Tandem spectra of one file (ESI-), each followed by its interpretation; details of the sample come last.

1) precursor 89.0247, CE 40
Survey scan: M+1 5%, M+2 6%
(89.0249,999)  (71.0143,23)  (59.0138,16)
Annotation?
[M-H]- of C3H6O3; a weak lead is Glyceraldehyde, O=CC(O)CO or something close to it. tR 591 s.
Annotated peaks: 89.0249 = C3H5O3- (precursor) | 71.0143 = C3H3O2- loss of H2O | 59.0138 = C2H3O2- loss of CH2O
Possible structures for C3H6O3 [M-H]- (probability): Lactic acid, CC(O)C(=O)O (0.30) | Glyceraldehyde, O=CC(O)CO (0.23) | other (0.47)

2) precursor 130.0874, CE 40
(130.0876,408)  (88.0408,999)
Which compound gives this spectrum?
Likely formula C6H13NO2 ([M-H]-, ion C6H12NO2-). The spectrum may be mixed. tR 591 s.
Annotated peaks: 130.0876 = C6H12NO2- (precursor) | 88.0408 = C3H6NO2- loss of C3H6

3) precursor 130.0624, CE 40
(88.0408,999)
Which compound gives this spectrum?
Likely formula C4H9N3O2 ([M-H]-, ion C4H8N3O2-). A better scan would help confirm this. The spectrum may be mixed. tR 593 s.
Annotated peaks: 88.0408 = C3H6NO2- loss of CH2N2
Possible structures for C4H9N3O2 [M-H]- (probability): Creatine, CN(CC(=O)O)C(=N)N (0.32) | 3-Guanidinopropionic acid, NC(N)=NCCC(=O)O (0.05) | 2-carbamimidamidopropanoic acid, CC(NC(=N)N)C(=O)O (0.04) | other (0.59)

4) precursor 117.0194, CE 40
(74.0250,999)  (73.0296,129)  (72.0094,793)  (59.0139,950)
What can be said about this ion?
The ion is C4H5O4-. Some main peaks are unassigned, so the spectrum may be mixed. The spectrum may be mixed. tR 594 s.

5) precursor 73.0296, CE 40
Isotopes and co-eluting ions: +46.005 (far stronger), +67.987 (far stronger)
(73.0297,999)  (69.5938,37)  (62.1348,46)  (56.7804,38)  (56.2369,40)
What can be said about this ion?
The ion is C3H5O2-. Possibly formed in the source. tR 596 s.

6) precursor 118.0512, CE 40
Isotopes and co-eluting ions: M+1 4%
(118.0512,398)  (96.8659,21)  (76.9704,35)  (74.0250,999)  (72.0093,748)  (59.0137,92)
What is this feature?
Likely threonine, CC(O)C(N)C(=O)O (C4H9NO3, [M-H]-). Likely class: Carboxylic acids and derivatives. tR 598 s.
Annotated peaks: 118.0512 = C4H8NO3- (precursor) | 74.0250 = C2H4NO2- glycinate | 72.0093 = C2H2NO2- loss of C2H6O | 59.0137 = C2H3O2- acetate or sugar cross-ring ion
Possible structures for C4H9NO3 [M-H]- (probability): threonine, CC(O)C(N)C(=O)O (0.78) | 1-amino-1,3-dihydroxybutan-2-one, CC(O)C(=O)C(N)O (0.04) | other (0.18)

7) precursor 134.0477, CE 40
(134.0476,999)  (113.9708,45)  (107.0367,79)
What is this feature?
Tentative composition C5H4N5-. tR 599 s.
Annotated peaks: 134.0476 = C5H4N5- (precursor) | 107.0367 = C4H3N4- loss of HCN

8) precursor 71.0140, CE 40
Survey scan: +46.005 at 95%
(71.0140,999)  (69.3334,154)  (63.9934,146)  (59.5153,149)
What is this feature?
The ion is C3H3O2-. Another ion of the same compound would help confirm this. tR 599 s.

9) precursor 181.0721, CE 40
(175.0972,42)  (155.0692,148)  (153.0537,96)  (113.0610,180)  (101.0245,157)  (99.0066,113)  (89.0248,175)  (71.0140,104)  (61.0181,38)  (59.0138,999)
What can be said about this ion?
[M-H]- of C6H14O6; probably Mannitol, OCC(O)C(O)C(O)C(O)CO or a near isomer. The spectrum may be mixed. tR 599 s.
Annotated peaks: 101.0245 = C4H5O3- loss of C2H8O3 | 89.0248 = C3H5O3- loss of C3H8O3 | 71.0140 = C3H3O2- | 59.0138 = C2H3O2-
Possible structures for C6H14O6 [M-H]- (probability): Mannitol, OCC(O)C(O)C(O)C(O)CO (0.74) | 2-(hydroxymethyl)pentane-1,2,3,4,5-pentol, OCC(O)C(O)C(O)(CO)CO (0.04) | hexane-1,2,3,4,5,5-hexol, CC(O)(O)C(O)C(O)C(O)CO (0.03) | other (0.19)

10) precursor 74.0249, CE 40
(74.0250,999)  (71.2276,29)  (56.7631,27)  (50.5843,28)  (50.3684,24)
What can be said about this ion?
The ion is C2H4NO2-. Possibly formed in the source. tR 601 s.

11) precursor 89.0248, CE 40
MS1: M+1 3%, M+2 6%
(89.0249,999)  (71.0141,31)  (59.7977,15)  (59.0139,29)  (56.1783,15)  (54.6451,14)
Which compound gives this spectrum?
[M-H]- of C3H6O3; a weak lead is Glyceraldehyde, O=CC(O)CO or something close to it. tR 602 s.
Annotated peaks: 89.0249 = C3H5O3- (precursor) | 71.0141 = C3H3O2- loss of H2O | 59.0139 = C2H3O2- loss of CH2O
Possible structures for C3H6O3 [M-H]- (probability): Lactic acid, CC(O)C(=O)O (0.30) | Glyceraldehyde, O=CC(O)CO (0.23) | other (0.47)

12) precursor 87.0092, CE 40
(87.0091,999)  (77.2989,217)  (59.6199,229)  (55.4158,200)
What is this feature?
Tentative composition C3H3O3-. Possibly formed in the source. tR 606 s.

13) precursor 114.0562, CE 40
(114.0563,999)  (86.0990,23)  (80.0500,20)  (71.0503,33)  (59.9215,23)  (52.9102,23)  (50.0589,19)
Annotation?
The ion is C5H8NO2-. tR 607 s.

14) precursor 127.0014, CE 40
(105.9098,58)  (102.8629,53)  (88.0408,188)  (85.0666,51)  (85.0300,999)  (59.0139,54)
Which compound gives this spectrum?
By mass alone: 59.0139 C2H3O2-. tR 609 s.

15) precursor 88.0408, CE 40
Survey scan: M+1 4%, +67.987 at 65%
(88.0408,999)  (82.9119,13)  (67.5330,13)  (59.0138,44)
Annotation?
[M-H]- of C3H7NO2; best candidate, uncertain: beta-Alanine, NCCC(=O)O. A better scan would help confirm this. tR 615 s.
Annotated peaks: 88.0408 = C3H6NO2- (precursor) | 59.0138 = C2H3O2- loss of CH3N
Possible structures for C3H7NO2 [M-H]- (probability): beta-Alanine, NCCC(=O)O (0.52) | Alanine, CC(N)C(=O)O (0.13) | 3-aminoprop-1-ene-1,2-diol, NCC(O)=CO (0.08) | Lactamide, CC(O)C(N)=O (0.04) | other (0.23)

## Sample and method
Species: Mus musculus
Mass spectrometer: Thermo Q Exactive Plus Orbitrap
Sample: time: 16 hours; treatment: IL-4; genotype: wild type; material: bone marrow-derived macrophages; dose: 20 ng/mL; chromatography: HILIC; XBridge Amide (100 x 4.6mm, 3.5um)
Study: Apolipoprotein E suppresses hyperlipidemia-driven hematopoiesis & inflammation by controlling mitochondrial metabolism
